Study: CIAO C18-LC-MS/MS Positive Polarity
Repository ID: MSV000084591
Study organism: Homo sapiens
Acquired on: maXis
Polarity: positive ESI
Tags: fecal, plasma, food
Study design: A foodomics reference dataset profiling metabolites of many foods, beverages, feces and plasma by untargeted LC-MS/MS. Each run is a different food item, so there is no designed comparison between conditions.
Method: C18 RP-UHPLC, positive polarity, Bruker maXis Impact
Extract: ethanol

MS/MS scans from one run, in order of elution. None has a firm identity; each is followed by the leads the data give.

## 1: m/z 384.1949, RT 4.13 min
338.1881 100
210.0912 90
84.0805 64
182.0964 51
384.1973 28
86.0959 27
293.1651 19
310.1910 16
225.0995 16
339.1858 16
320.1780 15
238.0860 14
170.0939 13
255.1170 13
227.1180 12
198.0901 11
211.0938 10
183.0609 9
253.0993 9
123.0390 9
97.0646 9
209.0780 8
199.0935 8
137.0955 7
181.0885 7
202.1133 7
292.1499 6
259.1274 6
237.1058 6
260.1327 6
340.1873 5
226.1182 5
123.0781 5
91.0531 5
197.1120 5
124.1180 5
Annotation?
Mass differences fit CH2O2 to 338.1881, CH2O2 + H2O to 320.1780. Low-mass fragments fit 137.0955 C9H13O+, 97.0646 C6H9O+, 86.0959 C5H12N+, 84.0805 C5H10N+.

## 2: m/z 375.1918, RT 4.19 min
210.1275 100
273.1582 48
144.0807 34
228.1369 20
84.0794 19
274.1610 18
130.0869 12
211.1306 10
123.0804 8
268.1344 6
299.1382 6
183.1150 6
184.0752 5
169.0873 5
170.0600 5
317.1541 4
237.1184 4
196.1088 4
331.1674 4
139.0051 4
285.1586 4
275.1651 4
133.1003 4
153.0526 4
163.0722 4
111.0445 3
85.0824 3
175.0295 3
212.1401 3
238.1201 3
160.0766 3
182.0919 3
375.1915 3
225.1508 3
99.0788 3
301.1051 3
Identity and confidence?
Low-mass fragments fit 144.0807 C10H10N+.

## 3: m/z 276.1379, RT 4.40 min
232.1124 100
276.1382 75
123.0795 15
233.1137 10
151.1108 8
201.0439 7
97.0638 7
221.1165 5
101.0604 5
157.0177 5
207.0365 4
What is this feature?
Low-mass fragments fit 151.1108 C10H15O+. Formula candidates: C11H22N3O3S+, score 0.10.

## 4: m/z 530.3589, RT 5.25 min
156.0763 100 C6H10N3O2+
530.3566 65 C30H48N3O5+ (precursor)
512.3485 62
110.0705 36 C5H8N3+
494.3381 33
209.0773 18
513.3498 18
123.0404 17
495.3419 17 C30H45N3O3+•
197.0790 14
137.0583 11
267.1201 11 C12H17N3O4+•
181.0826 9
339.2691 9
255.1194 8
151.0738 7 C9H11O2+
195.0996 7
283.1120 6
223.0914 6
123.0789 6
466.3452 6
271.1149 6
183.0641 6 C9H11O4+
341.1571 5
169.0856 5 C9H13O3+
322.2654 5
207.1014 5 C12H15O3+
329.1576 5
253.1425 5 C14H21O4+
448.3370 5
269.1350 4
279.1190 4
125.0593 4 C7H9O2+
295.1526 4 C16H23O5+
97.0636 4 C6H9O+
340.2825 4 C20H38NO3+
Identity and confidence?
Tentatively His-CDCA, CC(CCC(=O)NC(Cc1cnc[nH]1)C(=O)O)C1CCC2C3C(O)CC4CC(O)CCC4(C)C3CCC12C or a related isomer (C30H47N3O5, [M+H]+).

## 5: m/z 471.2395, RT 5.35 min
309.2574 100 C23H33+
355.2624 71
337.2526 43
310.2607 29
215.1791 25 C16H23+
356.2654 22
245.1525 18 C16H21O2+
201.1629 14 C15H21+
319.2425 13
145.1013 13 C11H13+
147.1161 13 C11H15+
161.1324 11 C12H17+
227.1440 11
338.2552 10
213.1633 10 C16H21+
159.1160 10 C12H15+
199.1486 10
149.1310 9 C11H17+
133.0999 8 C10H13+
107.0850 7 C8H11+
123.0810 7
209.0773 6
135.0796 6 C9H11O+
173.1323 6 C13H17+
259.1678 5 C17H23O2+
185.1328 5
157.0986 5
109.1011 5 C8H13+
187.1480 5 C14H19+
121.1013 5
163.1477 5 C12H19+
241.1935 5 C18H25+
131.0856 5 C10H11+
246.1579 5
135.1152 4 C10H15+
95.0841 4 C7H11+
Which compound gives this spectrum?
C24H39O7S+; most likely C24H38O7S as [M+H]+. No structure assigned. Likely class: Steroids and steroid derivatives.
Possible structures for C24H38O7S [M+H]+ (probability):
- CC(CCC(=O)O)C1CCC2C3CCC4CC(OS(=O)(=O)O)CCC4(C)C3CC(=O)C12C (in silico): 0.13
- not listed: 0.87

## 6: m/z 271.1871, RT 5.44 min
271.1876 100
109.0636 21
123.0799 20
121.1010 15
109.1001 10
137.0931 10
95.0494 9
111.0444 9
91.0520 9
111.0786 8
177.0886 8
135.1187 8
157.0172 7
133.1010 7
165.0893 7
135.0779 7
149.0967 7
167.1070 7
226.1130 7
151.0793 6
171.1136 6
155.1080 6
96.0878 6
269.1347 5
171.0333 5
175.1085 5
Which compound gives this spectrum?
Unknown.

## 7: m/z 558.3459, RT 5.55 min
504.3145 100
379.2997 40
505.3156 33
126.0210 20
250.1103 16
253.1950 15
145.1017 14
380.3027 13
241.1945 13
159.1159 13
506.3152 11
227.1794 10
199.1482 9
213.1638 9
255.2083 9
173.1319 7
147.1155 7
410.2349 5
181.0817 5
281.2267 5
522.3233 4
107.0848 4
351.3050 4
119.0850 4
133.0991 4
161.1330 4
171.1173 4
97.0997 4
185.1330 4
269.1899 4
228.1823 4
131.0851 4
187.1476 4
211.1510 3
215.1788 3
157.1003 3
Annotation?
C29H52NO7S+; most likely C29H51NO7S as [M+H]+. No structure assigned.

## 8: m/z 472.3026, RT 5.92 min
472.3033 100 C26H43NNaO5+ (precursor)
123.0803 19
123.0409 16
209.0786 11
193.0807 11
97.0645 11 C6H9O+
255.1169 11
203.1801 9
454.2873 9
397.2714 9 C26H37O3+ (H6NNaO2 lost)
179.0624 8
197.0797 8 C10H13O4+
207.0960 8
121.0635 8 C8H9O+
283.1211 7
205.0881 7 C15H11N+•
311.1491 7
165.0514 7 C7H10NaO3+
95.0841 7 C7H11+
135.1154 6 C10H15+
195.0979 6 C9H16NaO3+
171.1126 6
281.1364 6 C15H21O5+
133.0986 6
137.0932 6 C7H14NaO+
206.0860 6
109.0620 6 C5H10NaO+
107.0836 6
125.0203 6 C4H6NaO3+
285.1407 6
153.0930 6
101.0608 5
267.1194 5 C12H20NaO5+
437.3399 5
139.0052 5
279.1527 5
What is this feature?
Best ion formula, uncertain: C26H43NNaO5+.

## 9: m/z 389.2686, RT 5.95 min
355.2638 100
309.2574 70 C23H33+ (CH4O4 lost)
327.2679 69 C23H35O+ (CH2O3 lost)
215.1795 55
161.1317 52 C12H17+
337.2541 46
147.1166 45 C11H15+
201.1625 33 C15H21+
213.1640 32
145.1003 32 C11H13+
373.2730 28
199.1486 27
159.1160 26 C12H15+
135.1165 25 C10H15+
119.0847 23 C9H11+
109.1002 22 C8H13+
107.0844 21 C8H11+
121.1020 20
319.2428 20
173.1303 18
185.1315 18 C14H17+
131.0860 17
105.0687 16 C8H9+
133.0992 15
149.1326 15 C11H17+
95.0842 13 C7H11+
187.1456 13
247.1684 13 C16H23O2+
175.1132 12
356.2629 12
227.1798 12
175.1486 12
211.1484 11
259.1674 11 C17H23O2+
255.1726 11 C18H23O+
389.2631 11 C24H37O4+ (precursor)
What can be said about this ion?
The ion is C24H37O4+. Likely class: Steroids and steroid derivatives.
Possible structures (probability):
- 3,12-Diketocholanic acid, CC(CCC(=O)O)C1CCC2C3CCC4CC(=O)CCC4(C)C3CC(=O)C12C as [M+H]+: 0.06
- 3-alpha-7-beta-12-keto, CC(CCC(=O)O)C1CCC2C3C(O)CC4CC(O)CCC4(C)C3CC(=O)C12C as [M+H-H2O]+: 0.05
- not listed: 0.89

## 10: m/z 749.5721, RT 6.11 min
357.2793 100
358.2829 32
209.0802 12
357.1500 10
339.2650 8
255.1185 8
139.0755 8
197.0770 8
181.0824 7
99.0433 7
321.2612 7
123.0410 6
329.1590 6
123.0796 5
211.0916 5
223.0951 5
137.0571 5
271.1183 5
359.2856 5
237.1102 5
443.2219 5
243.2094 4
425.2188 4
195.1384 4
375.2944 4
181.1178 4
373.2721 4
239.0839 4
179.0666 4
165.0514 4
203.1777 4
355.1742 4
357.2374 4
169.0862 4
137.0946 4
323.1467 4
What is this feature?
Best ion formula, uncertain: C48H77O6+. A better scan would help confirm this.

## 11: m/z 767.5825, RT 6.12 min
357.2784 100 C24H37O2+
358.2821 25
373.2737 20
355.2638 16
339.2674 15 C24H35O+
391.2851 8
340.2769 6
375.2890 6 C24H39O3+
374.2775 6
310.2622 5
356.2680 5
197.0795 5 C10H13O4+
147.1169 5 C11H15+
309.2590 5
337.2520 4 C24H33O+
165.0902 4 C10H13O2+
376.2924 4
181.0806 4
195.1343 4
135.1149 4
121.1013 4
99.0424 3
123.0814 3
261.1822 3
247.1666 3
321.2554 3
169.0868 3
237.1077 3
359.2815 3
267.1211 2
765.3978 2
123.0434 2
215.1814 2
193.0832 2
137.0548 2
139.0763 2
Best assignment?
Tentatively CC(CCC(=O)OC1CCC2(C)C(C1)CC(O)C1C2CCC2(C)C(C(C)CCC(=O)O)CCC12)C1CCC2C3C(O)CC4CC(O)CCC4(C)C3CCC12C or a related isomer (C48H78O7, [M+H]+). Likely class: Steroids and steroid derivatives.
Possible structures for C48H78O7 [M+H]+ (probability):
- CC(CCC(=O)OC1CCC2(C)C(CCC3C2CC(O)C2(C)C(C(C)CCC(=O)O)CCC32)C1)C1CCC2C3CCC4CC(O)CCC4(C)C3CC(O)C12C: 0.10
- CC(CCC(=O)OC1CCC2(C)C(C1)CC(O)C1C2CCC2(C)C(C(C)CCC(=O)O)CCC12)C1CCC2C3C(O)CC4CC(O)CCC4(C)C3CCC12C: 0.10
- CC(CCC(=O)O)C1CCC2C3C(O)CC4CC(OC(=O)CCC(C)C5CCC6C7CCC8CC(O)CCC8(C)C7CC(O)C56C)CCC4(C)C3CCC12C: 0.04
- CC(CCC(=O)OC1CCC2(C)C(CCC3C2CC(O)C2(C)C(C(C)CCC(=O)O)CCC32)C1)C1CCC2C3C(O)CC4CC(O)CCC4(C)C3CCC12C: 0.03
- not listed: 0.73

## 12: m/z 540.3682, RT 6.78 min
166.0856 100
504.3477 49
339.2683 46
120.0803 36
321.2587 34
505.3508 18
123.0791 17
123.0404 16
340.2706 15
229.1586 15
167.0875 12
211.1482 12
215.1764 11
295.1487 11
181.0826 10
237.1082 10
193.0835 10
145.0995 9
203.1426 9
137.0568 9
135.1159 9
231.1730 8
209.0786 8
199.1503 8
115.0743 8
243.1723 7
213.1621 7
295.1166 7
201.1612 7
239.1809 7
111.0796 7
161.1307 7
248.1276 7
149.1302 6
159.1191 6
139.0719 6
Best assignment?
Best ion formula, uncertain: C33H50NO5+. A better scan would help confirm this.

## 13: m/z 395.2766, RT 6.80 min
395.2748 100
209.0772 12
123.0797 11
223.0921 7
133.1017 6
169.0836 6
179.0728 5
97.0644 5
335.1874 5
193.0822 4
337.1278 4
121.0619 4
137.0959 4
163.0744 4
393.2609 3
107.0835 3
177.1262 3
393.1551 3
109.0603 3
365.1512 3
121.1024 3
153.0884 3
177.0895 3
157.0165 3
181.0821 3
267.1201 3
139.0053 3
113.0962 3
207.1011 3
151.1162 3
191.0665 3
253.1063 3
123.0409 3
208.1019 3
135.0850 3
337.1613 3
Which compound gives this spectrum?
Low-mass fragments fit 137.0959 C9H13O+, 113.0962 C7H13O+, 97.0644 C6H9O+.

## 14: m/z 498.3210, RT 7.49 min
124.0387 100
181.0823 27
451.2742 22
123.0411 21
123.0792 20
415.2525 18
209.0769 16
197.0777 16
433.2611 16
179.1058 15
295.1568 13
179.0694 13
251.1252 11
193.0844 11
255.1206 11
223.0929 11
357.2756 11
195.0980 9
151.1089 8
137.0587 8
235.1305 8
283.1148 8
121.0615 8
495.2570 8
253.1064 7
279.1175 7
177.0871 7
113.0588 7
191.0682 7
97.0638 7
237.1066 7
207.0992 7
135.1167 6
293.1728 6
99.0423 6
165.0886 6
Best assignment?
Low-mass fragments fit 135.1167 C10H15+, 124.0387 C6H6NO2+, 113.0588 C6H9O2+.

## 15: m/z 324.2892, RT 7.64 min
95.0845 100 C7H11+
306.2779 55 C20H36NO+ (H2O lost)
81.0696 55 C6H9+
109.0999 52 C8H13+
123.0806 46
135.1173 46
121.1000 45
107.0845 37 C8H11+
123.1155 33 C9H15+
93.0689 29 C7H9+
247.2430 27
149.1318 26 C11H17+
163.1465 25 C12H19+
79.0547 24 C6H7+
105.0688 24 C8H9+
265.2510 23 C18H33O+ (C2H5NO lost)
97.0636 23 C6H9O+
133.1020 22
69.0694 20 C5H9+
91.0546 20 C7H7+
111.0794 20 C7H11O+
83.0839 18
307.2658 18
177.1630 16 C13H21+
161.1299 16
121.0627 16
265.1052 16
119.0861 15
125.0952 15 C8H13O+
153.1270 15 C10H17O+
147.1167 15 C11H15+
137.1317 14 C10H17+
139.1116 13 C9H15O+
97.1010 12 C7H13+
245.2253 12 C18H29+ (C2H9NO2 lost)
96.0890 11
Best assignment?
C20H38NO2+; most likely C20H37NO2 as [M+H]+. No structure assigned.
